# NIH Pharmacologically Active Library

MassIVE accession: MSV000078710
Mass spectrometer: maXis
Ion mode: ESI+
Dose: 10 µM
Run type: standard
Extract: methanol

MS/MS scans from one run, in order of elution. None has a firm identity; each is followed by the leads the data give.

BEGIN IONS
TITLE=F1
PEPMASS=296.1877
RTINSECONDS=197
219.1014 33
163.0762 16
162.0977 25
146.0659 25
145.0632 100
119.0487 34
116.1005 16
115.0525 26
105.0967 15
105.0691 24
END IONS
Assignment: Ion formula probably C16H26NO4+. (p = 0.66).
Chance of each structure for C16H25NO4 [M+H]+: CCOc1cc2c(cc1OCC)C(C(CO)CO)NCC2: 0.10; something else: 0.90
Annotated peaks: 105.0691 C8H9+; 115.0525 C9H7+; 119.0487 C8H7O+; 145.0632 C10H9O+; 163.0762 C10H11O2+; 219.1014 C13H15O3+ (C3H11NO lost)

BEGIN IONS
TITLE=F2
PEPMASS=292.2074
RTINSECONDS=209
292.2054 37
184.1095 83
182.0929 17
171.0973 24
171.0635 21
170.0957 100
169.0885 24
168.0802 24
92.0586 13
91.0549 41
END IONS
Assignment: Ion formula probably C21H26N+. (p = 0.85).
Annotated peaks: 91.0549 C7H7+; 168.0802 C12H10N+; 170.0957 C12H12N+; 184.1095 C13H14N+; 292.2054 C21H26N+ (precursor)

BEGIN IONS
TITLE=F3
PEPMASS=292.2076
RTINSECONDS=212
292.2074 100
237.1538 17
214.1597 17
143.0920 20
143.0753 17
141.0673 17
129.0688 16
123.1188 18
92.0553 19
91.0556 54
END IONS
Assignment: Ion formula probably C21H26N+. This scan alone may not settle the call. Much of the strong signal is not assigned to this ion.

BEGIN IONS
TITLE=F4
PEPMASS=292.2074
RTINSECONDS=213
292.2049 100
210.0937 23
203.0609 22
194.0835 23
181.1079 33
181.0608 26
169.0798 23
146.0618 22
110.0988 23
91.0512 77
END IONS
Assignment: Ion formula probably C21H26N+. This scan alone may not settle the call. Much of the strong signal is not assigned to this ion.

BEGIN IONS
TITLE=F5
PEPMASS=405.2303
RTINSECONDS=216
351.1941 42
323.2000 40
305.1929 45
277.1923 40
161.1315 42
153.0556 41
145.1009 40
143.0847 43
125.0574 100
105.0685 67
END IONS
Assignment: [M+H-H2O]+ of C24H30N4O3; a weak lead is CNC(=O)c1ccc2c(c1)CCOC2CCN1CCN(c2ccc(C(N)=O)cc2)CC1 or something close to it. (p = 0.58).
Chance of each structure for C24H30N4O3 [M+H-H2O]+: CNC(=O)c1ccc2c(c1)CCOC2CCN1CCN(c2ccc(C(N)=O)cc2)CC1: 0.14; something else: 0.86
Annotated peaks: 105.0685 C8H9+; 143.0847 C11H11+; 145.1009 C11H13+; 161.1315 C12H17+; 305.1929 C16H25N4O2+; 323.2000 C22H27O2+ (C2H2N4 lost)

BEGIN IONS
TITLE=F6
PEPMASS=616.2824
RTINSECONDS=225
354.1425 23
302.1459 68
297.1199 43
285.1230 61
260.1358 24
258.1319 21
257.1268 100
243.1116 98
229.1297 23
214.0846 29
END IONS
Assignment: Ion formula probably C33H38N5O7+. This scan alone may not settle the call. (p = 0.62).
Chance of each structure for C33H37N5O7 [M+H]+: CN1CC(C(=O)NC2(C)OC3(O)C4CCCN4C(=O)C(Cc4ccccc4)N3C2=O)CC2c3cccc(NC=O)c3C(=O)CC21: 0.17; CN1CC(O)(C(=O)NC2(C)OC3(O)C4CCCN4C(=O)C(Cc4ccccc4)N3C2=O)C(O)C2=C3C=CC=C4NC=C(CC21)C43: 0.12; something else: 0.71
Annotated peaks: 214.0846 C13H12NO2+; 229.1297 C9H17N4O3+; 243.1116 C14H15N2O2+; 257.1268 C15H17N2O2+; 285.1230 C16H17N2O3+

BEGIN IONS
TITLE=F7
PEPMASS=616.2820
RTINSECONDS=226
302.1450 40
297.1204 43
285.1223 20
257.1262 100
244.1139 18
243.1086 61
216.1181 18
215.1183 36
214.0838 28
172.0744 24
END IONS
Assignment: Ion formula probably C33H38N5O7+. This scan alone may not settle the call. (p = 0.65).
Chance of each structure for C33H37N5O7 [M+H]+: CN1CC(C(=O)NC2(C)OC3(O)C4CCCN4C(=O)C(Cc4ccccc4)N3C2=O)CC2c3cccc(NC=O)c3C(=O)CC21: 0.20; CN1CC(O)(C(=O)NC2(C)OC3(O)C4CCCN4C(=O)C(Cc4ccccc4)N3C2=O)C(O)C2=C3C=CC=C4NC=C(CC21)C43: 0.14; something else: 0.66
Annotated peaks: 172.0744 C11H10NO+; 215.1183 C13H15N2O+; 243.1086 C9H15N4O4+; 285.1223 C16H17N2O3+; 302.1450 C11H20N5O5+

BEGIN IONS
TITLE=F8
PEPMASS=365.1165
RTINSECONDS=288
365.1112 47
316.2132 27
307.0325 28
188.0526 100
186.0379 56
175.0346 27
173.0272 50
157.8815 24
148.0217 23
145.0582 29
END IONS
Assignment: Likely alazanine, CCN1C(=CC=Cc2sc3ccccc3[n+]2CC)Sc2ccccc21 (C21H21N2S2, [M]+). Class: Benzothiazoles. (p = 0.83).
Chance of each structure for C21H21N2S2 [M]+: alazanine, CCN1C(=CC=Cc2sc3ccccc3[n+]2CC)Sc2ccccc21: 0.83; something else: 0.17
Annotated peaks: 148.0217 C8H6NS+; 175.0346 C6H11N2S2+; 188.0526 C11H10NS+; 307.0325 C17H11N2S2+ (C4H10 lost); 365.1112 C21H21N2S2+ (precursor)

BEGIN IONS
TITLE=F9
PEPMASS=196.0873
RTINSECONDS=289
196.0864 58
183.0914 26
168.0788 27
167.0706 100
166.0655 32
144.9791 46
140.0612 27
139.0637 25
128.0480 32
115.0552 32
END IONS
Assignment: Likely formula C12H9N3 ([M+H]+, ion C12H10N3+). Much of the strong signal is not assigned to this ion.

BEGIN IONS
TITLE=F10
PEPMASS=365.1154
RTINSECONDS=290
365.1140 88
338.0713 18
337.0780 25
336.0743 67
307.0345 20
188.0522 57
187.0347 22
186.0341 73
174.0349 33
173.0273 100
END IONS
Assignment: Likely formula C21H21N2S2 ([M]+, ion C21H21N2S2+). Class: Benzothiazoles. (p = 0.79).
Chance of each structure for C21H21N2S2 [M]+: alazanine, CCN1C(=CC=Cc2sc3ccccc3[n+]2CC)Sc2ccccc21: 0.23; something else: 0.77
Annotated peaks: 188.0522 C11H10NS+; 307.0345 C17H11N2S2+ (C4H10 lost); 365.1140 C21H21N2S2+ (precursor)

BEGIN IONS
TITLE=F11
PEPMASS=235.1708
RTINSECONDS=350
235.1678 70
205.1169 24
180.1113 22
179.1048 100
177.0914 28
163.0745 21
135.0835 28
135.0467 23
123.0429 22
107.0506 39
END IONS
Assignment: Ion formula probably C15H23O2+.

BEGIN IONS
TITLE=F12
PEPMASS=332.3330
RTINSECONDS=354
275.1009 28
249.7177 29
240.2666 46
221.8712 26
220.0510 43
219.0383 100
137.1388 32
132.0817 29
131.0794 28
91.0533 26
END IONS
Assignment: Ion formula probably C23H42N+. Much of the strong signal is not assigned to this ion.

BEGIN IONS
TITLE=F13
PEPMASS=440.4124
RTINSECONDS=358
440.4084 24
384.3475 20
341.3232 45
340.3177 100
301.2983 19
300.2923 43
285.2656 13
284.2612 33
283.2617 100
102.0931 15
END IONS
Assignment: Likely formula C27H53NO3 ([M+H]+, ion C27H54NO3+). Class: Fatty Acyls. This scan alone may not settle the call. (p = 0.90).
Chance of each structure for C27H53NO3 [M+H]+: CCCCCCCCCCCCCCCC(=O)OCCN1C(C)(C)CC(O)CC1(C)C (in silico): 0.19; something else: 0.81
Annotated peaks: 283.2617 C18H35O2+; 300.2923 C18H38NO2+; 340.3177 C21H42NO2+; 384.3475 C23H46NO3+ (C4H8 lost); 440.4084 C27H54NO3+ (precursor)

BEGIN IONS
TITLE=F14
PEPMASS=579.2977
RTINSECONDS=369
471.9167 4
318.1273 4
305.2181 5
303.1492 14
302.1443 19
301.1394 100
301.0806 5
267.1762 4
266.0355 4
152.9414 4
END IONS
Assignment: Ion formula probably C32H44NaO8+. This scan alone may not settle the call. (p = 0.85).
Chance of each structure for C16H22O4 [2M+Na]+: Dibutyl phthalate, CCCCOC(=O)c1ccccc1C(=O)OCCCC: 0.30; Diisobutyl phthalate, CC(C)COC(=O)c1ccccc1C(=O)OCC(C)C: 0.12; something else: 0.58
Annotated peaks: 301.0806 C18H14NaO3+

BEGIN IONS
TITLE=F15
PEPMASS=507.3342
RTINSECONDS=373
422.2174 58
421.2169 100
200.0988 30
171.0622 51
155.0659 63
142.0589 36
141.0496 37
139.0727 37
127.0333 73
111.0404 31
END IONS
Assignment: Ion formula probably C29H47O7+. This scan alone may not settle the call.
